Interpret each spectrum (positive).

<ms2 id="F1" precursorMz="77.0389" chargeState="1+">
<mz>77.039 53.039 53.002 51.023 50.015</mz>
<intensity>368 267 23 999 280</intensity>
<ion>"C6H5+ (precursor)" "" "" "C4H3+ loss of C2H2" "C4H2+•"</ion>
</ms2>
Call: Ion formula probably C6H5+. Eluted at 6.8 min. CE 57.
Candidates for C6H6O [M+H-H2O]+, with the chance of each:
Phenol, Oc1ccccc1 0.39
none of these 0.61

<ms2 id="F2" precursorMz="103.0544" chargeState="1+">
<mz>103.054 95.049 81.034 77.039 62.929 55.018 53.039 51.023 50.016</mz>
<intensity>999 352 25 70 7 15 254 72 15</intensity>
<ion>"C8H7+ (precursor)" "" "" "C6H5+ loss of C2H2" "" "" "C4H5+ loss of C4H2" "C4H3+ loss of C4H4" ""</ion>
</ms2>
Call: Ion formula C8H7+; adduct and structure open. May be an in-source fragment. Eluted at 6.8 min. CE 57.

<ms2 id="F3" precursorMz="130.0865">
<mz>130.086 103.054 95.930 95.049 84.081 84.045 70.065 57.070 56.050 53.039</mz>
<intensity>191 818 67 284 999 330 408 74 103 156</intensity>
<ion>"C6H12NO2+ (precursor)" "" "" "C6H7O+ loss of H2O + NH3" "C5H10N+ loss of CH2O2" "C4H6NO+ loss of C2H6O" "C4H8N+ loss of C2H4O2" "C4H9+ loss of C2H3NO2" "C3H6N+ loss of C3H6O2" "C4H5+ loss of C2H7NO2"</ion>
</ms2>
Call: Ion C6H12NO2+, likely [M+H]+ of C6H11NO2; structure open. The spectrum may be mixed. Eluted at 6.8 min. CE 57.

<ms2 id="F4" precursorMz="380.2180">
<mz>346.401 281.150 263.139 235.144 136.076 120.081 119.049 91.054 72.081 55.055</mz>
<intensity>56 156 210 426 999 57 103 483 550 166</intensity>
<ion>"" "C14H21N2O4+ loss of C5H9NO" "C14H19N2O3+" "C13H19N2O2+" "C8H10NO+" "C8H10N+" "C8H7O+" "C7H7+" "C4H10N+" "C4H7+"</ion>
</ms2>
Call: [M+H]+ of C19H29N3O5; a weak lead is Tyr-Val-Val, CC(C)C(NC(=O)C(NC(=O)C(N)Cc1ccc(O)cc1)C(C)C)C(=O)O or something close to it. Eluted at 6.8 min. CE 57.
Candidates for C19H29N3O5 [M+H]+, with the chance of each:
Val-tyr-val, CC(C)C(N)C(=O)NC(Cc1ccc(O)cc1)C(=O)NC(C(=O)O)C(C)C 0.23
Tyr-Val-Val, CC(C)C(NC(=O)C(NC(=O)C(N)Cc1ccc(O)cc1)C(C)C)C(=O)O 0.07
none of these 0.70

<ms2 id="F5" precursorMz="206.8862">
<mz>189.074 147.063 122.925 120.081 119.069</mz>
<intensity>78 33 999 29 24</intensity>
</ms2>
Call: Reads as inorganic or metal-containing ion. Eluted at 6.8 min. CE 57.

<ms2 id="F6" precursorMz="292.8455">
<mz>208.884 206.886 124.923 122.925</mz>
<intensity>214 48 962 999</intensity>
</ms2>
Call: Reads as inorganic or metal-containing ion. Eluted at 6.9 min. CE 57.

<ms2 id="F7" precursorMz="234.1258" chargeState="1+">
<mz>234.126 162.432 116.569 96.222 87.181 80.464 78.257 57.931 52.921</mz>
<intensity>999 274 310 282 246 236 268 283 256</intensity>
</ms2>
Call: Ion formula C12H21KNO+; adduct and structure open. This ion alone may not settle the call. Much of the strong signal is not assigned to this ion. Eluted at 6.9 min. CE 57.

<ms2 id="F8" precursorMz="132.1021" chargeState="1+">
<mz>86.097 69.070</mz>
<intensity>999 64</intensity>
<ion>"C5H12N+ loss of CH2O2" "C5H9+ loss of CH5NO2"</ion>
</ms2>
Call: Ion C6H14NO2+, likely [M+H]+ of C6H13NO2; structure open. Class: Carboxylic acids and derivatives. Eluted at 6.9 min. CE 57.
Candidates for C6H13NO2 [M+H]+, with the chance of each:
Leucine, CC(C)CC(N)C(=O)O 0.34
Isoleucine, CCC(C)C(N)C(=O)O 0.10
Norleucine, CCCCC(N)C(=O)O 0.04
none of these 0.52

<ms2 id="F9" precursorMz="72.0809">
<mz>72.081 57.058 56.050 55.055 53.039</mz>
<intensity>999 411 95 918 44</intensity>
<ion>"C4H10N+ (precursor)" "" "C3H6N+ loss of CH4" "C4H7+ loss of NH3" ""</ion>
</ms2>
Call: Ion C4H10N+, likely [M+H]+ of C4H9N; structure open. Eluted at 6.9 min. CE 57.
Candidates, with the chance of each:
Pyrrolidine, C1CCNC1 as [M+H]+ 0.42
1-amino-2-methylpropan-2-ol, CC(C)(O)CN as [M+H-H2O]+ 0.05
none of these 0.53

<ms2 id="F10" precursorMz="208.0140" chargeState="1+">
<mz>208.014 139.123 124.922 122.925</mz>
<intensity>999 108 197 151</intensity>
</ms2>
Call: Reads as inorganic or metal-containing ion. A better scan would help confirm this. Eluted at 6.9 min. CE 57.

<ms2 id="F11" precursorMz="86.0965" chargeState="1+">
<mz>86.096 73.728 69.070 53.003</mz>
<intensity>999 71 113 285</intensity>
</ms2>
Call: Ion formula C5H12N+; adduct and structure open. Eluted at 6.9 min. CE 57.

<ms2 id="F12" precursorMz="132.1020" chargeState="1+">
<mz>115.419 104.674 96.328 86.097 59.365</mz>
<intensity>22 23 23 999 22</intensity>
<ion>"" "" "" "C5H12N+ loss of CH2O2" ""</ion>
</ms2>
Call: Ion C6H14NO2+, likely [M+H]+ of C6H13NO2; structure open. Class: Carboxylic acids and derivatives. A better scan would help confirm this. Eluted at 6.9 min. CE 57.
Candidates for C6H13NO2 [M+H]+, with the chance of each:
Leucine, CC(C)CC(N)C(=O)O 0.29
Norleucine, CCCCC(N)C(=O)O 0.12
none of these 0.59

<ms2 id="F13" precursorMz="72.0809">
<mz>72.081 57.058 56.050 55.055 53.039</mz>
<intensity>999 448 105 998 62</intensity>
<ion>"C4H10N+ (precursor)" "" "C3H6N+ loss of CH4" "C4H7+ loss of NH3" ""</ion>
</ms2>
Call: Ion C4H10N+, likely [M+H]+ of C4H9N; structure open. Eluted at 7.0 min. CE 57.
Candidates, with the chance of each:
Pyrrolidine, C1CCNC1 as [M+H]+ 0.42
1-amino-2-methylpropan-2-ol, CC(C)(O)CN as [M+H-H2O]+ 0.05
none of these 0.53

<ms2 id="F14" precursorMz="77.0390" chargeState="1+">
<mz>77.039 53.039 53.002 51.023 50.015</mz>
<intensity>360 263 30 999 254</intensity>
<ion>"C6H5+ (precursor)" "" "" "C4H3+ loss of C2H2" "C4H2+•"</ion>
</ms2>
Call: [M+H-H2O]+ of C6H6O; best candidate, uncertain: Phenol, Oc1ccccc1. Eluted at 7.0 min. CE 57.
Candidates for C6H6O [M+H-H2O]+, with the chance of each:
Phenol, Oc1ccccc1 0.61
none of these 0.39

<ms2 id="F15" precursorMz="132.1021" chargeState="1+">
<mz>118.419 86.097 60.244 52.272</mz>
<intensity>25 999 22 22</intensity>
<ion>"" "C5H12N+ loss of CH2O2" "" ""</ion>
</ms2>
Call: Ion C6H14NO2+, likely [M+H]+ of C6H13NO2; structure open. Class: Carboxylic acids and derivatives. A better scan would help confirm this. Eluted at 7.0 min. CE 57.
Candidates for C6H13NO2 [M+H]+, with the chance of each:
Isoleucine, CCC(C)C(N)C(=O)O 0.13
Leucine, CC(C)CC(N)C(=O)O 0.04
none of these 0.83

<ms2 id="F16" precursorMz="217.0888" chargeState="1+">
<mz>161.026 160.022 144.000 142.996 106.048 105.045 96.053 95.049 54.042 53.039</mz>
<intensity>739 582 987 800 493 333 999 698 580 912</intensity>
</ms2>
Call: Likely magnesium adduct ion: MgC4H16N3O4Na+. Eluted at 7.1 min. CE 57.

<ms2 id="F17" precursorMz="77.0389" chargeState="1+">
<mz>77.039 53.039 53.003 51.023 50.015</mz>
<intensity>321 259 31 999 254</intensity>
<ion>"C6H5+ (precursor)" "" "" "C4H3+ loss of C2H2" "C4H2+•"</ion>
</ms2>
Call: Ion formula probably C6H5+. May be an in-source fragment. Eluted at 7.1 min. CE 57.

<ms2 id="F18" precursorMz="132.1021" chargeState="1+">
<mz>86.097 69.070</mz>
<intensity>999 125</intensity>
<ion>"C5H12N+ loss of CH2O2" "C5H9+ loss of CH5NO2"</ion>
</ms2>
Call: [M+H]+ of C6H13NO2; a weak lead is Isoleucine, CCC(C)C(N)C(=O)O or something close to it. Class: Carboxylic acids and derivatives. Eluted at 7.1 min. CE 57.
Candidates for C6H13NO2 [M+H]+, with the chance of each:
Isoleucine, CCC(C)C(N)C(=O)O 0.53
Leucine, CC(C)CC(N)C(=O)O 0.09
Norleucine, CCCCC(N)C(=O)O 0.03
none of these 0.35

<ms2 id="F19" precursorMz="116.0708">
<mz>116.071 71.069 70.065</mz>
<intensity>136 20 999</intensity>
<ion>"C5H10NO2+ (precursor)" "" "C4H8N+ loss of CH2O2"</ion>
</ms2>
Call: Ion C5H10NO2+, likely [M+H]+ of C5H9NO2; structure open. Class: Carboxylic acids and derivatives. Eluted at 7.1 min. CE 57.
Candidates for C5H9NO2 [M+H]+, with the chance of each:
Proline, O=C(O)C1CCCN1 0.34
none of these 0.66

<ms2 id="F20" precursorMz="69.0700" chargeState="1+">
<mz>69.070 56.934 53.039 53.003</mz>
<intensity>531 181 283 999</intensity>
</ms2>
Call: Ion formula probably C5H9+. A better scan would help confirm this. Eluted at 7.1 min. CE 57.

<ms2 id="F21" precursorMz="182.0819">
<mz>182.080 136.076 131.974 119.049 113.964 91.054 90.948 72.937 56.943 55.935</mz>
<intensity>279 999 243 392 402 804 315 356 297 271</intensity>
<ion>"C9H12NO3+ (precursor)" "C8H10NO+ loss of CH2O2" "" "C8H7O+ loss of CH5NO2" "" "C7H7+ loss of C2H5NO3" "" "" "" ""</ion>
</ms2>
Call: [M+H]+ of C9H11NO3; a weak lead is Tyrosine, NC(Cc1ccc(O)cc1)C(=O)O or something close to it. Class: Carboxylic acids and derivatives. Eluted at 7.1 min. CE 57.
Candidates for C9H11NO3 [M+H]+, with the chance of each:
Tyrosine, NC(Cc1ccc(O)cc1)C(=O)O 0.07
o-Tyrosine, NC(Cc1ccccc1O)C(=O)O 0.04
none of these 0.89

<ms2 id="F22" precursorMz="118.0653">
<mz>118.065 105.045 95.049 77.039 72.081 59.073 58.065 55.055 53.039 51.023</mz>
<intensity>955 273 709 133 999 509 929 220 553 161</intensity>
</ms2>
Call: Ion formula C8H8N+; adduct and structure open. The spectrum may be mixed. Eluted at 7.1 min. CE 57.

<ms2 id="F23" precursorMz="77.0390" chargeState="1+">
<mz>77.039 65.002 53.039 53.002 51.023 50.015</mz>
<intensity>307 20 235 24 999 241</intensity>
<ion>"C6H5+ (precursor)" "" "" "" "C4H3+ loss of C2H2" "C4H2+•"</ion>
</ms2>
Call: [M+H-H2O]+ of C6H6O; best candidate, uncertain: Phenol, Oc1ccccc1. Eluted at 7.2 min. CE 57.
Candidates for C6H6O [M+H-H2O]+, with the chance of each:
Phenol, Oc1ccccc1 0.61
none of these 0.39

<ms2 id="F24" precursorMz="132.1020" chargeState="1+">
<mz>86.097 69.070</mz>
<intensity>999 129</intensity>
<ion>"C5H12N+ loss of CH2O2" "C5H9+ loss of CH5NO2"</ion>
</ms2>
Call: Ion C6H14NO2+, likely [M+H]+ of C6H13NO2; structure open. Class: Carboxylic acids and derivatives. Eluted at 7.2 min. CE 57.
Candidates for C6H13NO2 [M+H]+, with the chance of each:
Isoleucine, CCC(C)C(N)C(=O)O 0.27
Leucine, CC(C)CC(N)C(=O)O 0.08
Norleucine, CCCCC(N)C(=O)O 0.04
none of these 0.61

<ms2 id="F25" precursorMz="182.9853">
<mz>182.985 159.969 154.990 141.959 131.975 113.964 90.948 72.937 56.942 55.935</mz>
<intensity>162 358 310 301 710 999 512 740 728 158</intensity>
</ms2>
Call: Reads as inorganic or metal-containing ion. Eluted at 7.2 min. CE 57.

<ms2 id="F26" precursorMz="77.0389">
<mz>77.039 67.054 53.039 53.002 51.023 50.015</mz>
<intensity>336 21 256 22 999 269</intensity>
<ion>"C6H5+ (precursor)" "" "" "" "C4H3+ loss of C2H2" "C4H2+•"</ion>
</ms2>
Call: Ion formula C6H5+; adduct and structure open. May be an in-source fragment. Eluted at 7.2 min. CE 57.

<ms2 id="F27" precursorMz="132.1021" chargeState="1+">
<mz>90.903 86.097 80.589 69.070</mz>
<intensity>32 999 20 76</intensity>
<ion>"" "C5H12N+ loss of CH2O2" "" "C5H9+ loss of CH5NO2"</ion>
</ms2>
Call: Ion C6H14NO2+, likely [M+H]+ of C6H13NO2; structure open. Class: Carboxylic acids and derivatives. Eluted at 7.2 min. CE 57.
Candidates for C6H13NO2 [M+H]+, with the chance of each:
Leucine, CC(C)CC(N)C(=O)O 0.28
Isoleucine, CCC(C)C(N)C(=O)O 0.07
none of these 0.65

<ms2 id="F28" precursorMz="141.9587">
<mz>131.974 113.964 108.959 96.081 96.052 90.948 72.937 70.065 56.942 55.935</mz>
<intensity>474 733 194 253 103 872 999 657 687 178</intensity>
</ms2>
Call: Reads as inorganic or metal-containing ion. Eluted at 7.3 min. CE 57.

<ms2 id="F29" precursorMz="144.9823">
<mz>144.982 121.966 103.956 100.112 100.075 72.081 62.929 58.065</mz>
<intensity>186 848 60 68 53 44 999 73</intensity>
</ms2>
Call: Reads as inorganic or metal-containing ion. Eluted at 7.3 min. CE 57.

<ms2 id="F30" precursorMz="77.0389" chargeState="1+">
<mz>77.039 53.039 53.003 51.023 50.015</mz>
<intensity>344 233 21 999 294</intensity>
<ion>"C6H5+ (precursor)" "" "" "C4H3+ loss of C2H2" "C4H2+•"</ion>
</ms2>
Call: Ion formula C6H5+; adduct and structure open. May be an in-source fragment. Eluted at 7.3 min. CE 57.

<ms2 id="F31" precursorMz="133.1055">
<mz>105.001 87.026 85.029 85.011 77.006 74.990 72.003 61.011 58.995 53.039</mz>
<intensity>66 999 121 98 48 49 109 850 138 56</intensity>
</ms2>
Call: Ion formula probably C6H14NO2+. The selected precursor is its M+1 isotope peak. The spectrum may be mixed. Eluted at 7.4 min. CE 57.

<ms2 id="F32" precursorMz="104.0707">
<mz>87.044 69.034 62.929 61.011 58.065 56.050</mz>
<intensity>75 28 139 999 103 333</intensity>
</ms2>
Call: Ion C4H10NO2+, likely [M+H]+ of C4H9NO2; structure open. Much of the strong signal is not assigned to this ion. The spectrum may be mixed. Eluted at 7.4 min. CE 57.

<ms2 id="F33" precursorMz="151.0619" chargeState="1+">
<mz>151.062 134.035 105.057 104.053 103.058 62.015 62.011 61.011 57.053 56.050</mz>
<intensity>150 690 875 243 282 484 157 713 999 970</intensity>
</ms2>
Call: Ion formula C5H12NO2S+; adduct and structure open. The selected precursor is its M+1 isotope peak. Eluted at 7.4 min. CE 57.

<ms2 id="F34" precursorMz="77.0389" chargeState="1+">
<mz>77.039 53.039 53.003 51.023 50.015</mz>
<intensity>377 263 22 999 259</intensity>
<ion>"C6H5+ (precursor)" "" "" "C4H3+ loss of C2H2" "C4H2+•"</ion>
</ms2>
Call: Ion formula C6H5+; adduct and structure open. May be an in-source fragment. Eluted at 7.4 min. CE 57.

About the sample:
Source given for the study: Eggerthella lenta
MS platform: Thermo Q Exactive HF hybrid Orbitrap
This injection: material: Bacterial culture supernatant; time point: TP4; sample: R_c_TP4i_2
Title: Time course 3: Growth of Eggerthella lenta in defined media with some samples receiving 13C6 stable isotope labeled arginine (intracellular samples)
